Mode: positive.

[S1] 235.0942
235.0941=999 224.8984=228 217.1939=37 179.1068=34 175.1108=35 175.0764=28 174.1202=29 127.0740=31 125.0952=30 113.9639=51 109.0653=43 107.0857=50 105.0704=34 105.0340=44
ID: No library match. No confident formula. By mass alone: 109.0653 C7H9O+, 107.0857 C8H11+, 105.0704 C8H9+. Elutes at 1.7 min.

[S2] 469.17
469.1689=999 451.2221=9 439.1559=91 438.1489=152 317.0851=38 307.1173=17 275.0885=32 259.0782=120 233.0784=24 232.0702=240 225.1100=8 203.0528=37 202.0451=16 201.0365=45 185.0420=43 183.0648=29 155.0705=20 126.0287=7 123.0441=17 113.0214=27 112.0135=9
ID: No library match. No confident formula. By mass alone: 155.0705 C8H11O3+, 123.0441 C7H7O2+. Elutes at 2.1 min.

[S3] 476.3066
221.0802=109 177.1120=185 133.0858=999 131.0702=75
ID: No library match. No confident formula. By mass alone: 133.0858 C6H13O3+, 131.0702 C6H11O3+. Often a marker: 133.0858 (polyethylene glycol unit); isomers are possible. Elutes at 2.1 min.

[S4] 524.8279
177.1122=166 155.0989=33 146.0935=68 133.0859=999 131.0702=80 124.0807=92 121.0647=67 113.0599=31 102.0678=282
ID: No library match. No confident formula. By mass alone: 133.0859 C6H13O3+, 131.0702 C6H11O3+, 121.0647 C8H9O+. Often a marker: 133.0859 (polyethylene glycol unit); isomers are possible. Elutes at 3.2 min.

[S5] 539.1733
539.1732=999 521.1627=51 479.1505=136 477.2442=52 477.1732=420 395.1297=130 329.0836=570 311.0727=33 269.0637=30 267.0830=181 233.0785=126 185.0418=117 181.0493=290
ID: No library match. No confident formula. Elutes at 2.7 min.

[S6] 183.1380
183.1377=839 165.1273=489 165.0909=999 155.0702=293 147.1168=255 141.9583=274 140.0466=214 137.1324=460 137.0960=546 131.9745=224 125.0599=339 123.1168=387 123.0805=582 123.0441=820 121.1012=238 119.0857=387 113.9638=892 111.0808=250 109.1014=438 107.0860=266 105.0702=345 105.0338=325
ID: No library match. No confident formula. By mass alone: 165.1273 C11H17O+, 137.1324 C10H17+, 137.0960 C9H13O+, 125.0599 C7H9O2+, 123.1168 C9H15+, 123.0805 C8H11O+, 111.0808 C7H11O+, 109.1014 C8H13+, 107.0860 C8H11+. Elutes at 2.8 min.

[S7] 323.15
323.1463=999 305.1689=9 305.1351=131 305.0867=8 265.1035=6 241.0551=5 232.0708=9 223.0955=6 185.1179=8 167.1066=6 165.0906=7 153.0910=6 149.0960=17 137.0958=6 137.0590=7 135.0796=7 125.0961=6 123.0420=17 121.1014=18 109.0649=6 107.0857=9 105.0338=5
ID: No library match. No confident formula. By mass alone: 149.0960 C10H13O+, 107.0857 C8H11+. Elutes at 2.2 min.

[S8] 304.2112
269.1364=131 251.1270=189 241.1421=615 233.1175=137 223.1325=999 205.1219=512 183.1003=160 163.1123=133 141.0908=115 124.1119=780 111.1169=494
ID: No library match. No confident formula. By mass alone: 141.0908 C8H13O2+, 124.1119 C8H14N+, 111.1169 C8H15+. Elutes at 1.9 min.

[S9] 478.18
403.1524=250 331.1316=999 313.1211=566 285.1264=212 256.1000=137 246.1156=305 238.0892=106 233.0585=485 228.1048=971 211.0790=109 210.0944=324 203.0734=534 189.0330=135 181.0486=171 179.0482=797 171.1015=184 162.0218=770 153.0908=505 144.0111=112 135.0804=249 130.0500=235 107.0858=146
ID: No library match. No confident formula. By mass alone: 171.1015 C9H15O3+, 135.0804 C9H11O+, 130.0500 C5H8NO3+, 107.0858 C8H11+. Elutes at 2.7 min.

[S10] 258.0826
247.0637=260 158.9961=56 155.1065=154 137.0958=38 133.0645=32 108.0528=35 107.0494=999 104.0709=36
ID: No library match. No confident formula. Elutes at 2.9 min.

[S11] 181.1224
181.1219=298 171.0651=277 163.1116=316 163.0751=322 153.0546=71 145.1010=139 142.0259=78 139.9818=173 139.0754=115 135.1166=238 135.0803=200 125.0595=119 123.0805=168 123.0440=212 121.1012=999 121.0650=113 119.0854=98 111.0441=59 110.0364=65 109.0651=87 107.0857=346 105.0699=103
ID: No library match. No confident formula. By mass alone: 163.1116 C11H15O+, 135.1166 C10H15+, 135.0803 C9H11O+, 125.0595 C7H9O2+, 123.0805 C8H11O+, 123.0440 C7H7O2+, 121.0650 C8H9O+, 119.0854 C9H11+, 111.0441 C6H7O2+, 109.0651 C7H9O+, 107.0857 C8H11+, 105.0699 C8H9+. Elutes at 2.2 min.

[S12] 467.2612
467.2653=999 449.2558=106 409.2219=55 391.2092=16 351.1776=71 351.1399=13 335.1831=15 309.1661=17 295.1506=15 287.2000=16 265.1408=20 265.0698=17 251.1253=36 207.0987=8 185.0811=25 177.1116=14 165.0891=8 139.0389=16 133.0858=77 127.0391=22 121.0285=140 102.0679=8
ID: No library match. No confident formula. By mass alone: 139.0389 C7H7O3+, 133.0858 C6H13O3+, 127.0391 C6H7O3+. Often a marker: 133.0858 (polyethylene glycol unit); isomers are possible. Elutes at 3.0 min.

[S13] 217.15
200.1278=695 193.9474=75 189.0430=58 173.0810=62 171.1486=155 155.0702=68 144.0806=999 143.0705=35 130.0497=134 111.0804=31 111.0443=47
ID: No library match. No confident formula. Elutes at 0.8 min.

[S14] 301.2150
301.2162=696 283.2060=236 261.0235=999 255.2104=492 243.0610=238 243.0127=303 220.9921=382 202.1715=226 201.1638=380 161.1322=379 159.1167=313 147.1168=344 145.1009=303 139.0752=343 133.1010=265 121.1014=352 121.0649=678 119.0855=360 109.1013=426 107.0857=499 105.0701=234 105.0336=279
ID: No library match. No confident formula. By mass alone: 161.1322 C12H17+, 159.1167 C12H15+, 147.1168 C11H15+, 145.1009 C11H13+, 133.1010 C10H13+, 121.0649 C8H9O+, 119.0855 C9H11+, 109.1013 C8H13+, 107.0857 C8H11+, 105.0701 C8H9+. Elutes at 3.4 min.

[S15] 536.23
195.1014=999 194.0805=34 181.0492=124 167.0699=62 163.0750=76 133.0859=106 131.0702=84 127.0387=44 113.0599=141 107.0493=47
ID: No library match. No confident formula. By mass alone: 133.0859 C6H13O3+, 131.0702 C6H11O3+, 113.0599 C6H9O2+. Elutes at 2.4 min.

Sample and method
The study covers: Homo sapiens, Felis catus
MS platform: qExactive
Extract: 70% methanol swab extract
Method: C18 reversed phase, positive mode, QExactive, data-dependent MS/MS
Title: Fermentation Festival Samples GNPS
